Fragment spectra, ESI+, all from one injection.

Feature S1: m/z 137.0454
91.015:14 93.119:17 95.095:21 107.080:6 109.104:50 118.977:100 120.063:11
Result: Tentative composition C4H9O5+. This scan alone may not settle the call. Some main peaks are unassigned, so the spectrum may be mixed. RT = 243 s

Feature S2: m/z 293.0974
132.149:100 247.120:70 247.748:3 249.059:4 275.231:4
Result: Tentative composition C10H17N2O8+. This ion alone may not settle the call. Some main peaks are unassigned, so the spectrum may be mixed. RT = 246 s

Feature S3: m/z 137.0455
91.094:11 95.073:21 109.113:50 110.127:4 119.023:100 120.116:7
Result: Tentative composition C4H9O5+. This scan alone may not settle the call. Some main peaks are unassigned, so the spectrum may be mixed. RT = 241 s

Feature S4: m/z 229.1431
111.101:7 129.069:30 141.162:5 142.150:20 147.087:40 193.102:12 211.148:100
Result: Tentative composition C12H21O4+. This scan alone may not settle the call. Some main peaks are unassigned, so the spectrum may be mixed. RT = 246 s

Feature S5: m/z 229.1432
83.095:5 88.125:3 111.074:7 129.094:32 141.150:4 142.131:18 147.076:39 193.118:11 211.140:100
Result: Tentative composition C12H21O4+. This scan alone may not settle the call. Some main peaks are unassigned, so the spectrum may be mixed. RT = 249 s

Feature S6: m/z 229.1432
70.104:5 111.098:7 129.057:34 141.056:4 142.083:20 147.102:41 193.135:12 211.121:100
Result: Tentative composition C12H21O4+. This scan alone may not settle the call. Some main peaks are unassigned, so the spectrum may be mixed. RT = 247 s

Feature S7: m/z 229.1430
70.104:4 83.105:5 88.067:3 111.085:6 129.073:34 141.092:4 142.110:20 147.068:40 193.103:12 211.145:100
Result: Ion formula C12H21O4+; adduct and structure open. This scan alone may not settle the call. Some main peaks are unassigned, so the spectrum may be mixed. RT = 248 s

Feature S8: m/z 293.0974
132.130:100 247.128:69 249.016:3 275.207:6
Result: Tentative composition C10H17N2O8+. This ion alone may not settle the call. Some main peaks are unassigned, so the spectrum may be mixed. RT = 243 s

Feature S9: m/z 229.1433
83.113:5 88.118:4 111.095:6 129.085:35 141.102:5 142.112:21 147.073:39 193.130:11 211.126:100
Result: Tentative composition C12H21O4+. This scan alone may not settle the call. Some main peaks are unassigned, so the spectrum may be mixed. RT = 245 s

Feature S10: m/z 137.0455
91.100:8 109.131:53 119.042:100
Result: Tentative composition C4H9O5+. This scan alone may not settle the call. Some main peaks are unassigned, so the spectrum may be mixed. RT = 242 s

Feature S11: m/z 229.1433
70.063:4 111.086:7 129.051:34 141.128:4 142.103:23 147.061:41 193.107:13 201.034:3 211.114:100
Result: Ion formula C12H21O4+; adduct and structure open. This scan alone may not settle the call. Some main peaks are unassigned, so the spectrum may be mixed. RT = 243 s

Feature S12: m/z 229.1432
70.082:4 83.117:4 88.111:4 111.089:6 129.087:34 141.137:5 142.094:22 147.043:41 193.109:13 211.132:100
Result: Ion formula C12H21O4+; adduct and structure open. This scan alone may not settle the call. Some main peaks are unassigned, so the spectrum may be mixed. RT = 244 s

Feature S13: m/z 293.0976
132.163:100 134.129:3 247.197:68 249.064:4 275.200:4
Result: Tentative composition C10H17N2O8+. This ion alone may not settle the call. Some main peaks are unassigned, so the spectrum may be mixed. RT = 241 s

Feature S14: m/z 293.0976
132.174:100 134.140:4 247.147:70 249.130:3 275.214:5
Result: Tentative composition C10H17N2O8+. This ion alone may not settle the call. Some main peaks are unassigned, so the spectrum may be mixed. RT = 244 s

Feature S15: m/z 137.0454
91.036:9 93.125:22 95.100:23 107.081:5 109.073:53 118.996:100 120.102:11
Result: Tentative composition C4H9O5+. This scan alone may not settle the call. Some main peaks are unassigned, so the spectrum may be mixed. RT = 245 s

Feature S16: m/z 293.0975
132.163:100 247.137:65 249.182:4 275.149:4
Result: Tentative composition C10H17N2O8+. This ion alone may not settle the call. Some main peaks are unassigned, so the spectrum may be mixed. RT = 242 s

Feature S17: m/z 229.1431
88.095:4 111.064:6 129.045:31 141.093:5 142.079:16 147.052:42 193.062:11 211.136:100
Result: Ion formula C12H21O4+; adduct and structure open. This scan alone may not settle the call. RT = 250 s

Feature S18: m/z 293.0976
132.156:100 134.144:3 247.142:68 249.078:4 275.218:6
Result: Tentative composition C10H17N2O8+. This ion alone may not settle the call. Some main peaks are unassigned, so the spectrum may be mixed. RT = 249 s

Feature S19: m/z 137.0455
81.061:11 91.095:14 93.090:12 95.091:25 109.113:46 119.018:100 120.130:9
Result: Tentative composition C4H9O5+. This scan alone may not settle the call. Some main peaks are unassigned, so the spectrum may be mixed. RT = 244 s

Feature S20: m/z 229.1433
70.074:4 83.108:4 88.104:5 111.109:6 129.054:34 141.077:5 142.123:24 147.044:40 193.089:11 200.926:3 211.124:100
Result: Tentative composition C12H21O4+. This scan alone may not settle the call. Some main peaks are unassigned, so the spectrum may be mixed. RT = 242 s

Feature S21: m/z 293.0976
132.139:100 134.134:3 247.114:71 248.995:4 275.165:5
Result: Tentative composition C10H17N2O8+. This ion alone may not settle the call. Some main peaks are unassigned, so the spectrum may be mixed. RT = 246 s

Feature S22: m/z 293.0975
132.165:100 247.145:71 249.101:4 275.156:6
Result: Tentative composition C10H17N2O8+. This ion alone may not settle the call. Some main peaks are unassigned, so the spectrum may be mixed. RT = 250 s

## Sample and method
Organism or sample type: Homo sapiens
Instrument: LTQ Orbitrap Velos (Thermo Scientific)
Material: maternal plasma
Title: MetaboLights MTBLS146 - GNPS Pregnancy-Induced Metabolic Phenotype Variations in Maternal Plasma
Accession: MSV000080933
